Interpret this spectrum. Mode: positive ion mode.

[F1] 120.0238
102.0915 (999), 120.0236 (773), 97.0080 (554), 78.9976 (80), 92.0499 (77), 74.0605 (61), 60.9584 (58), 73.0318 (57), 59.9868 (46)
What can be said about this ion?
Formula: undetermined. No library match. Eluted at 181 s.

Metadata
Instrument: Q Exactive Plus
Run details: extract: methanol/dichloromethane/ethyl acetate/acetonitrile 1:1:1:1; state: CA; method: C18 reverse phase, positive mode, Q Exactive Plus; material: backyard soil; setting: city: Ladera Ranch
Title: Universtiy of Oklahoma USA soils 2019
Keywords: soil, citizen science
